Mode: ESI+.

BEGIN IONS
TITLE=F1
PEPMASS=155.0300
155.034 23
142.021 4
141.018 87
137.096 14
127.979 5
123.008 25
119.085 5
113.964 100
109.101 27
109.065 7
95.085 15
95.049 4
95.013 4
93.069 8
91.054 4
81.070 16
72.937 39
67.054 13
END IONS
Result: Formula: undetermined. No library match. Retention 2.3 min.

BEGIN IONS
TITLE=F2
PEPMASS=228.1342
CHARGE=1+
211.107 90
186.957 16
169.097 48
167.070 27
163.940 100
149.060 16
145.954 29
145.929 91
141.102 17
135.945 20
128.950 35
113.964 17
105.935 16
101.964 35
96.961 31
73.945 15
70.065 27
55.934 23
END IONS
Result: Tentative composition C13H19NNaO+. Another ion of the same compound would help confirm this. Some main peaks are unassigned, so the spectrum may be mixed. Retention 2.4 min.

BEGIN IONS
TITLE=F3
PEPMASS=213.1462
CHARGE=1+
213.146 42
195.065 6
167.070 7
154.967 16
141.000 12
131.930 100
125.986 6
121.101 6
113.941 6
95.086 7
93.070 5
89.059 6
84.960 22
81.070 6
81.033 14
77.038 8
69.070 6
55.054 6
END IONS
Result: Tentative composition C10H22NaO3+. Another ion of the same compound would help confirm this. Some main peaks are unassigned, so the spectrum may be mixed. Retention 2.2 min.

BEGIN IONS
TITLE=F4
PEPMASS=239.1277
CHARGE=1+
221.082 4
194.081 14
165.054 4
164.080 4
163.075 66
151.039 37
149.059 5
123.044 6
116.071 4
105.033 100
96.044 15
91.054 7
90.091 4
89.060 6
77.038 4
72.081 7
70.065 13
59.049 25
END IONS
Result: Small ions: 91.054 C7H7+, 89.060 C4H9O2+, 72.081 C4H10N+, 70.065 C4H8N+, 59.049 C3H7O+. Formula: undetermined. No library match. Retention 2.3 min.

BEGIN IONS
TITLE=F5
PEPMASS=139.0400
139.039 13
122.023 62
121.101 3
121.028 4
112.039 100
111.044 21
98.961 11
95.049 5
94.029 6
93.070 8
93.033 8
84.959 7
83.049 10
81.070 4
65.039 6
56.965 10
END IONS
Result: C7H7O3+; most likely C7H6O3 as [M+H]+. No structure assigned. Some main peaks are unassigned, so the spectrum may be mixed. Retention 2.2 min.

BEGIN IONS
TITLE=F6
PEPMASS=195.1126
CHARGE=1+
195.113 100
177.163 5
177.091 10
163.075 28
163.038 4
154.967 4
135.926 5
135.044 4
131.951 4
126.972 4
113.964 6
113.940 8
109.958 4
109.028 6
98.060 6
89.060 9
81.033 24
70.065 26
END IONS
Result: C10H15N2O2+; most likely C10H14N2O2 as [M+H]+. No structure assigned. Retention 2.3 min.

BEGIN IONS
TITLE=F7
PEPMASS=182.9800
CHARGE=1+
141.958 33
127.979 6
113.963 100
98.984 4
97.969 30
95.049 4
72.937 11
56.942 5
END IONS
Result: Reads as inorganic or metal-containing ion. Retention 2.2 min.

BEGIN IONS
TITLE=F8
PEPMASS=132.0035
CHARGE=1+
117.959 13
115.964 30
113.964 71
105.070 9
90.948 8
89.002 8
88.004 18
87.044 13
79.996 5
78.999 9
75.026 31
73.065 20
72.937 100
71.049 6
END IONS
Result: Formula: undetermined. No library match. Retention 2.4 min.

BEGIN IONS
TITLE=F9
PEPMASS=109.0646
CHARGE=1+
109.065 31 precursor
91.054 9 C7H7+ (H2O lost)
90.947 10
90.903 8
89.002 9
88.004 18
87.004 22
81.070 100 C6H9+ (CO lost)
81.033 21 C5H5O+ (C2H4 lost)
79.054 44 C6H7+ (CH2O lost)
78.999 8
77.999 19
72.937 38
70.012 9
67.054 41 C5H7+ (C2H2O lost)
61.007 7
56.965 10
53.039 5 C4H5+ (C3H4O lost)
END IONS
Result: Tentative composition C7H9O+. This spectrum alone may not be enough to confirm it. Retention 2.1 min.

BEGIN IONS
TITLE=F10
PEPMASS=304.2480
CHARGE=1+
286.219 36
237.811 4
208.883 14
190.872 15
147.016 4
137.060 5 C8H9O2+
135.853 4
114.092 4
111.117 85 C8H15+
89.060 3
89.045 4
83.086 4
79.880 5
69.070 100 C5H9+
67.054 5 C5H7+
62.093 4
55.054 4
END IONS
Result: [M+NH4]+ of C16H30O4, probably 2,2,4-Trimethyl-1,3-pentadienol diisobutyrate, CC(C)C(=O)OCC(C)(C)C(OC(=O)C(C)C)C(C)C. Retention 2.3 min.
Structure candidates for C16H30O4 [M+NH4]+, most likely first: 2,2,4-Trimethyl-1,3-pentadienol diisobutyrate, CC(C)C(=O)OCC(C)(C)C(OC(=O)C(C)C)C(C)C 84%; other 16%

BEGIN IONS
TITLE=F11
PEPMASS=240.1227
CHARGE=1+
209.081 15 C11H13O4+ (CH5N lost)
194.081 28 C10H12NO3+ (C2H6O lost)
181.086 23 C10H13O3+ (C2H5NO lost)
165.054 5 C9H9O3+ (C3H9NO lost)
163.075 30 C10H11O2+ (C2H7NO2 lost)
152.042 5
151.039 100 C8H7O3+ (C4H11NO lost)
148.076 12 C9H10NO+ (C3H8O3 lost)
123.044 10 C7H7O2+
116.071 10 C5H10NO2+
105.033 48 C7H5O+
103.075 10 C5H11O2+
96.044 16 C5H6NO+
90.091 19 C4H12NO+
89.059 13 C4H9O2+
72.081 20 C4H10N+
70.065 12 C4H8N+
59.049 17 C3H7O+
END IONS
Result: Tentative composition C12H18NO4+. Retention 2.2 min.

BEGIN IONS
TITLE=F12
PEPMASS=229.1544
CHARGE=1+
212.109 5
212.071 17
211.107 5
167.070 19
165.054 5
163.940 17
151.039 5
145.929 15
123.044 6 C7H7O2+
113.963 4
109.101 6 C8H13+
109.029 6 C6H5O2+
105.935 5
101.965 6
95.085 5 C7H11+
93.069 5 C7H9+
84.959 19
70.065 100 C4H8N+
END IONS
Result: Tentative composition C11H21N2O3+. Retention 2.3 min.

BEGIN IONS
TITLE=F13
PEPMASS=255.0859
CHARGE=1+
219.065 28 C12H11O4+ (2 H2O lost)
213.923 39
195.912 13
191.070 32 C11H11O3+ (CH2O2 + H2O lost)
189.054 100 C11H9O3+ (CH6O3 lost)
181.085 11 C10H13O3+ (C2H2O3 lost)
177.054 33 C10H9O3+ (C2H6O3 lost)
167.070 9 C9H11O3+ (C3H4O3 lost)
167.033 9 C8H7O4+ (C4H8O2 lost)
163.075 27 C10H11O2+ (C2H4O4 lost)
151.075 31 C9H11O2+
137.059 65 C8H9O2+
133.086 17
127.979 28
119.049 14 C8H7O+
105.034 10 C7H5O+
89.060 52 C4H9O2+
69.070 9 C5H9+
END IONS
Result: Tentative composition C12H15O6+. Retention 2.2 min.

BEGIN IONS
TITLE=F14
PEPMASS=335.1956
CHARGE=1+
335.196 100 precursor
308.926 6
251.199 5 C16H27O2+ (C2N2O2 lost)
150.091 67 C9H12NO+
149.023 6 C8H5O3+
145.030 5
137.060 27 C8H9O2+
88.061 5
86.096 38 C5H12N+
END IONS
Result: Tentative composition C18H27N2O4+. Retention 2.1 min.

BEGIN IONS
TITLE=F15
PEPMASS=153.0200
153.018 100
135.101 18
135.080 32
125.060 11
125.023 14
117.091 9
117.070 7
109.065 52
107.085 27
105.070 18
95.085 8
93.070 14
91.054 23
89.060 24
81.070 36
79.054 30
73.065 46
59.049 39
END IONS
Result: Small ions: 89.060 C4H9O2+, 59.049 C3H7O+. Often a marker: 89.060 (polyethylene glycol unit); isomers are possible. Formula: undetermined. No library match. Retention 2.1 min.

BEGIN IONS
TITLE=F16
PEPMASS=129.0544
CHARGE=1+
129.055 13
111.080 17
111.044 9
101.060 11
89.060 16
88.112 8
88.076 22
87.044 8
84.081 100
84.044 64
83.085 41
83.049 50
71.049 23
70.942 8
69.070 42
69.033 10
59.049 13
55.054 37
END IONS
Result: Losses from the precursor: CO to 101.060, CH2O2 to 83.049, C2H2O3 to 55.054. Small ions: 89.060 C4H9O2+, 87.044 C4H7O2+, 84.044 C4H6NO+, 69.070 C5H9+, 59.049 C3H7O+, 55.054 C4H7+. Often a marker: 89.060 (polyethylene glycol unit), 84.044 (glutamate or glutamine fragment); isomers are possible. Formula: undetermined. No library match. Retention 2.1 min.

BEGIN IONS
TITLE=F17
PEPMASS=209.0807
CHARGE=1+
209.081 31 precursor
191.070 69 C11H11O3+ (H2O lost)
177.054 49 C10H9O3+ (CH4O lost)
168.955 12
151.039 41 C8H7O3+ (C3H6O lost)
149.133 12
149.059 63 C9H9O2+ (C2H4O2 lost)
145.028 11 C9H5O2+ (C2H8O2 lost)
131.049 30 C9H7O+ (C2H6O3 lost)
129.018 11 C5H5O4+ (C6H8 lost)
125.060 16 C7H9O2+ (C4H4O2 lost)
121.065 40 C8H9O+ (C3H4O3 lost)
93.070 14 C7H9+
84.960 100
83.049 12 C5H7O+
73.065 15 C4H9O+
71.013 26 C3H3O2+
59.049 93 C3H7O+
END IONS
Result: The ion is C11H13O4+. Retention 2.2 min.
Structure candidates for C11H12O4 [M+H]+, most likely first: Sinapaldehyde, COc1cc(C=CC=O)cc(OC)c1O 19%; Methyl ferulate, COC(=O)C=Cc1ccc(O)c(OC)c1 6%; other 75%

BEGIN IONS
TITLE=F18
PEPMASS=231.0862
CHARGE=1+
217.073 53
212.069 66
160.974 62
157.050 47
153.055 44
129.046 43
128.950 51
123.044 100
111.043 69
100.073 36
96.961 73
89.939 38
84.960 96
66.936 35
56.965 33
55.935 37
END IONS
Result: Tentative composition C10H15O6+. A better scan would help confirm this. Some main peaks are unassigned, so the spectrum may be mixed. Retention 2.4 min.

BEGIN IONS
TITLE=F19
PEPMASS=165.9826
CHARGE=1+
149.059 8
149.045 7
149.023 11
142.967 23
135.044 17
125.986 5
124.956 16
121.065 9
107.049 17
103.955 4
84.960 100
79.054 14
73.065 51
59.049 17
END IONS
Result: Formula: undetermined. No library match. Retention 2.3 min.

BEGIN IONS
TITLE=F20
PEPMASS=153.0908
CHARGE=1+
153.091 20 precursor
135.945 11
135.101 34
135.080 19 C9H11O+ (H2O lost)
125.060 13 C7H9O2+ (C2H4 lost)
117.935 14
117.091 19
111.044 9 C6H7O2+ (C3H6 lost)
109.065 19 C7H9O+ (C2H4O lost)
107.085 25 C8H11+ (CH2O2 lost)
97.065 10 C6H9O+ (C3H4O lost)
93.070 14 C7H9+ (C2H4O2 lost)
91.054 10 C7H7+ (C2H6O2 lost)
89.060 56
81.070 14 C6H9+ (C3H4O2 lost)
79.054 16 C6H7+ (C3H6O2 lost)
74.068 10
73.065 100 C4H9O+ (C5H4O lost)
END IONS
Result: C9H13O2+; most likely C9H12O2 as [M+H]+. No structure assigned. Retention 2.3 min.

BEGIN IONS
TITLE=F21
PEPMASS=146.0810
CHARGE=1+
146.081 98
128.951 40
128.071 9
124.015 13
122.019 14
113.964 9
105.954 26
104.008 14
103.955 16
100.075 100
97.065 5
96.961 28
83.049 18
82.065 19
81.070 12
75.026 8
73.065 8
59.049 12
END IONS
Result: C6H12NO3+; most likely C6H11NO3 as [M+H]+. No structure assigned. Retention 2.4 min.

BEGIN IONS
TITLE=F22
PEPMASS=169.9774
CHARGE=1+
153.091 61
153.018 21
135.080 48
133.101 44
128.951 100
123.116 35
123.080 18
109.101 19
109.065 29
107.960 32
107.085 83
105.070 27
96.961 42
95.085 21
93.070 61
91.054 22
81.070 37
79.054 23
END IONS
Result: Likely iron adduct ion: FeC4H6N2O2+. A better scan would help confirm this. Retention 2.3 min.

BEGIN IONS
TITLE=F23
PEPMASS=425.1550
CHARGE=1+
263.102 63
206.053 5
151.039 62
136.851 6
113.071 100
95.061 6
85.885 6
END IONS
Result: Losses from the precursor: C6H10O5 to 263.102. Small ions: 113.071 C5H9N2O+, 95.061 C5H7N2+. Formula candidates: C19H25N2O9+ (score 0.16, explains 87%). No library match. Retention 2.2 min.

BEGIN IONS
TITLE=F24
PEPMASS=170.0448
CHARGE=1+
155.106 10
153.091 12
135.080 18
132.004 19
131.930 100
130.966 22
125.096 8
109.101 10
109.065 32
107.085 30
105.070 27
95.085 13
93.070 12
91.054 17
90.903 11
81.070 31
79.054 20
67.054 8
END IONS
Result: Tentative composition C7H8NO4+. Another ion of the same compound would help confirm this. Some main peaks are unassigned, so the spectrum may be mixed. Retention 2.1 min.

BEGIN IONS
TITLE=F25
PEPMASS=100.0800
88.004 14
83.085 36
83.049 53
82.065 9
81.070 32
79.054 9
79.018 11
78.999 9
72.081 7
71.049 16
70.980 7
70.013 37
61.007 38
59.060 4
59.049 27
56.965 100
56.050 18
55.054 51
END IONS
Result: Formula: undetermined. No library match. Retention 2.2 min.

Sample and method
The study covers: Bacteria, Fungi
Acquired on: Q Exactive Plus
Run details: material: wood shavings extract; extract: 50% methanol soak; method: reverse phase LC-MS/MS, Q Exactive Plus
Project: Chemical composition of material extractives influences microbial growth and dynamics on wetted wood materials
Keywords: metabolomics, built environment, wood
